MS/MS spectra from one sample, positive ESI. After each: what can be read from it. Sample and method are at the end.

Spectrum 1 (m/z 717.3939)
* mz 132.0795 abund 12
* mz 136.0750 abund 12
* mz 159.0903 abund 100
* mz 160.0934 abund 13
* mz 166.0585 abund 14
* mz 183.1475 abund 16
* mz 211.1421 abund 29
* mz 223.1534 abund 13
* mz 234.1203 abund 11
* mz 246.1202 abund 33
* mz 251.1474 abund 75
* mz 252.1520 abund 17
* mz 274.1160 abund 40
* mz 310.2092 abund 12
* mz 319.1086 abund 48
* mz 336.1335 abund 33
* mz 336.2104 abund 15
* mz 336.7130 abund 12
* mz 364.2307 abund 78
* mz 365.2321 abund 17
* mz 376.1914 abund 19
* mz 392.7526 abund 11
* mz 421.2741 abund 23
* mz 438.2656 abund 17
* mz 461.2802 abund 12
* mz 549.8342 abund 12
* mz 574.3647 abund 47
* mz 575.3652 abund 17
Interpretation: Not annotated. It comes off at 5.1 min.

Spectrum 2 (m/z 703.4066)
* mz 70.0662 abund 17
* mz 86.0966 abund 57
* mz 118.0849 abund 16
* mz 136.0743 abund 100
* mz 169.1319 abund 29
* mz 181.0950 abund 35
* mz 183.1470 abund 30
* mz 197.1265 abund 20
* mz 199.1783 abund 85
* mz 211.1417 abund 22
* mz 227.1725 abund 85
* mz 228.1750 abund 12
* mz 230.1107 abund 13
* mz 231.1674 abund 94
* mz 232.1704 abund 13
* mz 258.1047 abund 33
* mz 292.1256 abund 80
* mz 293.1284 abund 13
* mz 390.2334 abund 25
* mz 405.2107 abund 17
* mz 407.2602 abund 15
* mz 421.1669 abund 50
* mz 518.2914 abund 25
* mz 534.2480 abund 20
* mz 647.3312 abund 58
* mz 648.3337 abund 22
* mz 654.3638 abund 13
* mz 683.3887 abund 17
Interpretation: Small ions: 118.0849 C5H12NO2+, 86.0966 C5H12N+, 70.0662 C4H8N+. Possible markers: 86.0966 (leucine or isoleucine immonium), 70.0662 (proline immonium). It comes off at 5.1 min.

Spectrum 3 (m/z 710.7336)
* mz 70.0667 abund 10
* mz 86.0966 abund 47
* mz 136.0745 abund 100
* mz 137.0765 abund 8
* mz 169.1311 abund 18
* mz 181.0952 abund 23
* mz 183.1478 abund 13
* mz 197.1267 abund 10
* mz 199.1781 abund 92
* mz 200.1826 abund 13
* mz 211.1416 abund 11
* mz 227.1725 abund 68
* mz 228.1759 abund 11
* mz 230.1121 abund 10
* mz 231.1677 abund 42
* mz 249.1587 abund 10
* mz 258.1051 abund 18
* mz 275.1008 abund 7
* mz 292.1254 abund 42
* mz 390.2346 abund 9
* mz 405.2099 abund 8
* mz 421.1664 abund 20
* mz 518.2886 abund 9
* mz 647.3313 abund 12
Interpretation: Small ions: 86.0966 C5H12N+, 70.0667 C4H8N+. Possible markers: 86.0966 (leucine or isoleucine immonium). It comes off at 5.1 min.

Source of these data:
Source given for the study: food metagenome
Instrument: maXis
Material: Cheese_goat_soft_not_bloomy
Method: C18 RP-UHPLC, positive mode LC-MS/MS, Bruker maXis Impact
Extract: ethanol
Food description: herbed goat cheese
Title: GFOP - Food - Plate22 grain complex
Accession: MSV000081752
